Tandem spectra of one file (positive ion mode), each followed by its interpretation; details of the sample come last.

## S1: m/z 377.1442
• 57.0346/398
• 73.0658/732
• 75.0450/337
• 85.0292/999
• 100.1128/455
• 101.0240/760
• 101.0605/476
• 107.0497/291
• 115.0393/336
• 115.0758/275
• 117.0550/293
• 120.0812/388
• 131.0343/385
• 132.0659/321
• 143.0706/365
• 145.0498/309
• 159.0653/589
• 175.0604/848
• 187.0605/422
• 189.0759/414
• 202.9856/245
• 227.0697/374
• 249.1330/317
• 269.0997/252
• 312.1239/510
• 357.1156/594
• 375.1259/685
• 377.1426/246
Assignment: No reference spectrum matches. Formula: undetermined. Fragments with one fitting formula: 132.0659 C5H10NO3+, 120.0812 C8H10N+, 117.0550 C5H9O3+, 115.0393 C5H7O3+, 101.0605 C5H9O2+, 101.0240 C4H5O3+, 100.1128 C6H14N+, 85.0292 C4H5O2+, 75.0450 C3H7O2+, 73.0658 C4H9O+, 57.0346 C3H5O+. Retention 2.6 min.

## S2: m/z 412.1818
• 57.0346/181 C3H5O+
• 73.0658/401 C4H9O+
• 75.0453/147 C3H7O2+
• 79.0221/738
• 89.0242/186 C3H5O3+
• 101.0241/189 C4H5O3+
• 101.0605/602 C5H9O2+
• 103.0397/250 C4H7O3+
• 115.0392/205 C5H7O3+
• 115.0757/232 C6H11O2+
• 117.0551/999 C5H9O3+
• 129.0551/290 C6H9O3+
• 143.0707/689
• 145.0499/865 C6H9O4+
• 173.0445/190 C7H9O5+
• 175.0606/462 C7H11O5+
• 187.0606/444 C8H11O5+
• 189.0760/404 C8H13O5+
• 191.0554/201 C7H11O6+
• 213.0740/364
• 215.0556/179 C9H11O6+
• 217.0701/159 C9H13O6+
• 219.0498/164 C8H11O7+
• 221.0787/193
• 259.0813/171
• 261.0608/239
• 287.0762/149
• 359.1349/224 C16H23O9+
Assignment: Ion formula probably C16H30NO11+. Retention 2.5 min.

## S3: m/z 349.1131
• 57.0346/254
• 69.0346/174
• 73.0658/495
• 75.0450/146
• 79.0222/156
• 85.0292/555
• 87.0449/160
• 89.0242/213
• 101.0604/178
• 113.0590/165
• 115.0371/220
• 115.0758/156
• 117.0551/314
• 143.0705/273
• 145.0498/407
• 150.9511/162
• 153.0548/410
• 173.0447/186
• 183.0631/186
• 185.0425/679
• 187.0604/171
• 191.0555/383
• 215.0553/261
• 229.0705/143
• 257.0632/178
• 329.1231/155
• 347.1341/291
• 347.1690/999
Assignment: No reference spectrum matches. Formula: undetermined. Mass differences fit C6H10O5 to 187.0604. Fragments with one fitting formula: 117.0551 C5H9O3+, 101.0604 C5H9O2+, 89.0242 C3H5O3+, 87.0449 C4H7O2+, 85.0292 C4H5O2+, 75.0450 C3H7O2+, 73.0658 C4H9O+, 69.0346 C4H5O+, 57.0346 C3H5O+. Retention 2.5 min.

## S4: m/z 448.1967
• 57.0346/407 C3H5O+
• 73.0658/701 C4H9O+
• 100.1129/328 C6H14N+
• 101.0604/396 C5H9O2+
• 107.0499/636 C7H7O+
• 117.0552/359 C5H9O3+
• 140.0344/420 C6H6NO3+
• 143.0708/472
• 145.0500/827 C6H9O4+
• 151.0391/421 C8H7O3+
• 161.0239/458 C9H5O3+
• 170.0450/445 C7H8NO4+
• 173.0454/334 C7H9O5+
• 185.0432/720
• 227.1064/699 C15H15O2+
• 247.0490/462 C12H9NO5+•
• 255.1022/999 C16H15O3+
• 261.1491/692 C16H21O3+
• 332.1283/355 C21H18NO3+
• 350.1382/484 C21H20NO4+
• 352.1534/317
• 362.1376/405 C19H22O7+•
• 370.1655/439 C21H24NO5+
• 373.0371/426
• 375.0892/743
• 380.1489/816 C22H22NO5+
• 398.1585/585
• 431.1093/486
Assignment: Ion formula probably C23H30NO8+. Retention 2.5 min.

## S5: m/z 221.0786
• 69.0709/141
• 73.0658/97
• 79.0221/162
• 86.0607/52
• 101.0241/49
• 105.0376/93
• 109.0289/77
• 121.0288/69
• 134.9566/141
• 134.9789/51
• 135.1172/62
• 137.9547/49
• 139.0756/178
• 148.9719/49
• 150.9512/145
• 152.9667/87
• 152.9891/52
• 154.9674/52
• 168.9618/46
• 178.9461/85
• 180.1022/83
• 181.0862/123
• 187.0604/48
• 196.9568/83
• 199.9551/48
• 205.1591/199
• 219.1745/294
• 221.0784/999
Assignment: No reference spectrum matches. Formula: undetermined. Fragments with one fitting formula: 101.0241 C4H5O3+, 86.0607 C4H8NO+, 73.0658 C4H9O+, 69.0709 C5H9+. Retention 2.5 min.

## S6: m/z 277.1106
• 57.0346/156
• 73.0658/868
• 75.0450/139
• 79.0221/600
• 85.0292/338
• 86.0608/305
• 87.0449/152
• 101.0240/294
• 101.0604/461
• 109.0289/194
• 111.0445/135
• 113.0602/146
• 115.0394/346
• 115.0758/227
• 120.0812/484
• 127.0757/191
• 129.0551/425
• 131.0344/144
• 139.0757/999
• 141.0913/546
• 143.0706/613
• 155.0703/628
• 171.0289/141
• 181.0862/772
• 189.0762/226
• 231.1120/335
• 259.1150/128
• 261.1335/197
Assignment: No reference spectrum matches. Formula: undetermined. Fragments with one fitting formula: 120.0812 C8H10N+, 115.0394 C5H7O3+, 101.0604 C5H9O2+, 101.0240 C4H5O3+, 87.0449 C4H7O2+, 86.0608 C4H8NO+, 85.0292 C4H5O2+, 75.0450 C3H7O2+, 73.0658 C4H9O+, 57.0346 C3H5O+. Retention 2.5 min.

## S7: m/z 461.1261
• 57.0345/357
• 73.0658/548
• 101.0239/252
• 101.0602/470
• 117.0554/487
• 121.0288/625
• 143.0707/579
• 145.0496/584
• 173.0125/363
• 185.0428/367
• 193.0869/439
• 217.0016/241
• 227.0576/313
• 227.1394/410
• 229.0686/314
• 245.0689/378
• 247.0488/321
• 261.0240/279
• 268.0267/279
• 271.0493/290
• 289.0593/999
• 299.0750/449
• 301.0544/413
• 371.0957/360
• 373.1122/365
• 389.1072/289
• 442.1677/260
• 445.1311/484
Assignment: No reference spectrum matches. Tentative formulas, best first: C15H29N2O10S2+ 0.11. Mass differences fit C6H10O5 to 299.0750. Fragments with one fitting formula: 117.0554 C5H9O3+, 101.0239 C4H5O3+, 73.0658 C4H9O+, 57.0345 C3H5O+. Retention 2.5 min.

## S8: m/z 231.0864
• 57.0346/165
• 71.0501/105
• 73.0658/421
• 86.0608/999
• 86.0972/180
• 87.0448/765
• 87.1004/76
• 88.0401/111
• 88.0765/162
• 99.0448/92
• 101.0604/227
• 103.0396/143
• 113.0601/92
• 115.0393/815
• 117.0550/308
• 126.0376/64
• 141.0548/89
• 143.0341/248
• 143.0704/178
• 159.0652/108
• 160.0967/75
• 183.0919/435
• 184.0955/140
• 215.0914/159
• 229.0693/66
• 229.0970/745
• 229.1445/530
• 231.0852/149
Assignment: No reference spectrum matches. Formula: undetermined. Fragments with one fitting formula: 117.0550 C5H9O3+, 115.0393 C5H7O3+, 103.0396 C4H7O3+, 101.0604 C5H9O2+, 99.0448 C5H7O2+, 88.0765 C4H10NO+, 88.0401 C3H6NO2+, 87.0448 C4H7O2+, 86.0608 C4H8NO+, 73.0658 C4H9O+, 71.0501 C4H7O+, 57.0346 C3H5O+. Retention 2.5 min.

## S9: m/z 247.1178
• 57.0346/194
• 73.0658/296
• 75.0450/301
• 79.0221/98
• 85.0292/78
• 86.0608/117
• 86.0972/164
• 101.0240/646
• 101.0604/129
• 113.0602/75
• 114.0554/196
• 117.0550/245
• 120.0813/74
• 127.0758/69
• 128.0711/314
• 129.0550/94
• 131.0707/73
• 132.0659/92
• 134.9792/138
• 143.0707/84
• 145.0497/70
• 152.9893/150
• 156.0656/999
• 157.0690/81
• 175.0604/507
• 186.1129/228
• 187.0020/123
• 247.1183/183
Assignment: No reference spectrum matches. Formula: undetermined. Mass differences fit C6H10O4 to 101.0604. Fragments with one fitting formula: 120.0813 C8H10N+, 117.0550 C5H9O3+, 114.0554 C5H8NO2+, 101.0604 C5H9O2+, 101.0240 C4H5O3+, 86.0972 C5H12N+, 86.0608 C4H8NO+, 85.0292 C4H5O2+, 75.0450 C3H7O2+, 73.0658 C4H9O+, 57.0346 C3H5O+. Retention 2.5 min.

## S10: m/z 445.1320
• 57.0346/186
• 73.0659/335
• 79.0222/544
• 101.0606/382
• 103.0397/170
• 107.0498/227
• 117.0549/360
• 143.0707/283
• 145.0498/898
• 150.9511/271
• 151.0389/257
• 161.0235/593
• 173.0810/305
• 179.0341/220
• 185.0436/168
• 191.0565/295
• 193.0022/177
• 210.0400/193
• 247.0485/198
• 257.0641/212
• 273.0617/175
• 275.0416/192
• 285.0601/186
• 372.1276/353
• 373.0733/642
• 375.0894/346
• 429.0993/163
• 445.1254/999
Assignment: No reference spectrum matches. Formula: undetermined. Fragments with one fitting formula: 117.0549 C5H9O3+, 103.0397 C4H7O3+, 101.0606 C5H9O2+, 73.0659 C4H9O+, 57.0346 C3H5O+. Retention 2.5 min.

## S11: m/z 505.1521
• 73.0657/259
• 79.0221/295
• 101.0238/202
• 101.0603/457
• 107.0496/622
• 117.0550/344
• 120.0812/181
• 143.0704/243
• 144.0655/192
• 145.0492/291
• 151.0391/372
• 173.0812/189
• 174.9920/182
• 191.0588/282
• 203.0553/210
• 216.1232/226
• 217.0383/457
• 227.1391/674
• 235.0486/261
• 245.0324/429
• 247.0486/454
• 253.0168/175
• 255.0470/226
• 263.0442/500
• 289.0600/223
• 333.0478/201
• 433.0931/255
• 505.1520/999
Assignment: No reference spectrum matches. Formula: undetermined. Fragments with one fitting formula: 144.0655 C6H10NO3+, 120.0812 C8H10N+, 117.0550 C5H9O3+, 101.0603 C5H9O2+, 101.0238 C4H5O3+, 73.0657 C4H9O+. Retention 2.5 min.

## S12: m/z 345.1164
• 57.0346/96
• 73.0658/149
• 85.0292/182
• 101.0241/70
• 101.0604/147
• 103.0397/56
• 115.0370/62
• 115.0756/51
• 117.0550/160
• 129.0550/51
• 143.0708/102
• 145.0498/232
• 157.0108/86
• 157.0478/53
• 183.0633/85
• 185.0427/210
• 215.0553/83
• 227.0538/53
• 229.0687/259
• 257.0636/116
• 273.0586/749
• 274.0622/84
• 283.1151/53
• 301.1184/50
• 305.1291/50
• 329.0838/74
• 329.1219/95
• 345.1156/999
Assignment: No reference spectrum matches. Formula: undetermined. Mass differences fit C6H10O5 to 183.0633. Fragments with one fitting formula: 117.0550 C5H9O3+, 103.0397 C4H7O3+, 101.0604 C5H9O2+, 101.0241 C4H5O3+, 85.0292 C4H5O2+, 73.0658 C4H9O+, 57.0346 C3H5O+. Retention 2.5 min.

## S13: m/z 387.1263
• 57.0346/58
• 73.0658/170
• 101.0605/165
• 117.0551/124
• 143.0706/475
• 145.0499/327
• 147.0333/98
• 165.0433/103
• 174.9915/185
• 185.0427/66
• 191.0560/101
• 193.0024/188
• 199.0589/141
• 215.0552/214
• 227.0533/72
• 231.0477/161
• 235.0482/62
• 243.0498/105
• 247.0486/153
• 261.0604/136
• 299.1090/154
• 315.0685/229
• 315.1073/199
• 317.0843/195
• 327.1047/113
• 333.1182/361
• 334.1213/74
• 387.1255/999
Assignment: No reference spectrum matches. Formula: undetermined. Fragments with one fitting formula: 117.0551 C5H9O3+, 101.0605 C5H9O2+, 73.0658 C4H9O+, 57.0346 C3H5O+. Retention 2.5 min.

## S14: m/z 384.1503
• 57.0346/100 C3H5O+
• 73.0659/223 C4H9O+
• 75.0450/69 C3H7O2+
• 79.0222/182
• 89.0242/122 C3H5O3+
• 101.0604/134 C5H9O2+
• 115.0759/87 C6H11O2+
• 117.0551/230 C5H9O3+
• 129.0551/68 C6H9O3+
• 131.0707/66 C6H11O3+
• 143.0707/556
• 145.0499/396 C6H9O4+
• 159.0653/83 C7H11O4+
• 173.0447/144 C7H9O5+
• 187.0970/124 C9H15O4+
• 191.0555/999 C7H11O6+
• 192.0583/82
• 212.9873/73 C4H5O10+
• 215.0555/234
• 215.0904/81
• 233.0659/66 C9H13O7+
• 243.0499/109
• 261.0608/154
• 303.1078/369 C13H19O8+
• 313.0538/187
• 315.1081/183
• 331.1024/75 C14H19O9+
• 333.1183/425
Assignment: C14H26NO11+; most likely C14H22O11 as [M+NH4]+. No structure assigned. A better scan would help confirm this. Retention 2.5 min.

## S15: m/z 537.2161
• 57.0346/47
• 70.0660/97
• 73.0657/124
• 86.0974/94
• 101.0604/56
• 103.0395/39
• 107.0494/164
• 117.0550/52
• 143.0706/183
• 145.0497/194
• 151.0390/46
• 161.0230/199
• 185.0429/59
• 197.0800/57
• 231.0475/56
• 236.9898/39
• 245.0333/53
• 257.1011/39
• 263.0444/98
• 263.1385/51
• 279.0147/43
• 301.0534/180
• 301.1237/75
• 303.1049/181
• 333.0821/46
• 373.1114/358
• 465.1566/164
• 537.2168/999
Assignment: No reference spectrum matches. Formula: undetermined. Fragments with one fitting formula: 117.0550 C5H9O3+, 103.0395 C4H7O3+, 101.0604 C5H9O2+, 86.0974 C5H12N+, 73.0657 C4H9O+, 70.0660 C4H8N+, 57.0346 C3H5O+. Retention 2.5 min.

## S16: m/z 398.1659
• 57.0347/203 C3H5O+
• 73.0658/628 C4H9O+
• 79.0222/304
• 101.0241/269 C4H5O3+
• 101.0604/390 C5H9O2+
• 117.0550/458 C5H9O3+
• 129.0552/247 C6H9O3+
• 143.0707/581
• 145.0499/999 C6H9O4+
• 150.9511/228
• 155.0705/250 C8H11O3+
• 165.9382/182
• 173.0451/196 C7H9O5+
• 173.0809/205 C8H13O4+
• 175.0605/584 C7H11O5+
• 189.0762/744 C8H13O5+
• 191.0555/389 C7H11O6+
• 197.0814/244 C10H13O4+
• 245.0654/218
• 247.1178/173 C11H19O6+
• 250.9672/238
• 271.1176/616 C13H19O6+
• 273.0608/403
• 291.0720/237
• 327.0678/185
• 345.1180/538 C15H21O9+
• 347.1341/261
• 363.1288/377 C15H23O10+
Assignment: Ion formula probably C15H28NO11+. Retention 2.5 min.

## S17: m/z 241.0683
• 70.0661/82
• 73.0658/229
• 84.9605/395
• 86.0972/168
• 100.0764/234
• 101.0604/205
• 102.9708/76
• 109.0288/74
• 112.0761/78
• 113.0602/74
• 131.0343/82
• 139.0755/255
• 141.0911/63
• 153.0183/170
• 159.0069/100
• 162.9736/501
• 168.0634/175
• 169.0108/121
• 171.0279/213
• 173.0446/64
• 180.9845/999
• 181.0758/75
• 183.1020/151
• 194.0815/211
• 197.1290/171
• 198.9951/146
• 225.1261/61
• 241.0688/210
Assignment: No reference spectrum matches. Formula: undetermined. Fragments with one fitting formula: 101.0604 C5H9O2+, 73.0658 C4H9O+. Retention 2.5 min.

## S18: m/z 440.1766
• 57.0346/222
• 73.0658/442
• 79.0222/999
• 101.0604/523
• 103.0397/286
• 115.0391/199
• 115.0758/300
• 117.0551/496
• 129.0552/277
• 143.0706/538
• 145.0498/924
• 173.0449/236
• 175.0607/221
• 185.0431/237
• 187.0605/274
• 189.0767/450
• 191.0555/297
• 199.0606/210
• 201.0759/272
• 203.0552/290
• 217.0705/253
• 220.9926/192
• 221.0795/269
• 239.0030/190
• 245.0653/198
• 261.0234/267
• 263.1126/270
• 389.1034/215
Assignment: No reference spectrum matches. Formula: undetermined. Fragments with one fitting formula: 117.0551 C5H9O3+, 115.0391 C5H7O3+, 103.0397 C4H7O3+, 101.0604 C5H9O2+, 73.0658 C4H9O+, 57.0346 C3H5O+. Retention 2.5 min.

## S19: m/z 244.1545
• 57.0346/258 C3H5O+
• 70.0662/153 C4H8N+
• 73.0658/366 C4H9O+
• 85.0292/168 C4H5O2+
• 86.0608/123 C4H8NO+
• 86.0972/999 C5H12N+
• 100.0765/97 C5H10NO+
• 101.0240/547 C4H5O3+
• 101.0604/213 C5H9O2+
• 111.0446/182 C6H7O2+
• 114.0554/101 C5H8NO2+
• 117.0551/544 C5H9O3+
• 120.0814/129 C8H10N+
• 128.0711/161 C6H10NO2+
• 129.0552/167 C6H9O3+
• 131.0343/112 C5H7O4+
• 134.9792/154
• 143.0705/93
• 145.0498/249 C6H9O4+
• 152.9896/196
• 153.0183/205
• 156.0656/588 C7H10NO3+
• 171.0278/224
• 175.0868/142
• 181.0841/130
• 197.1290/187
• 199.0603/116
• 203.0816/114
Assignment: Ion formula probably C12H22NO4+. Class: Carboxylic acids and derivatives. Retention 2.5 min.

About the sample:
Source: Fusarium fujikuroi
Mass spectrometer: Q Exactive
Sample: material: culture extract; treatment: conditioned medium of R. solanacearum ΔrmyA mutant (no ralsolamycin); medium: high-nitrogen ICI medium (60 mM NH4NO3)
Data set: Fusarium
MassIVE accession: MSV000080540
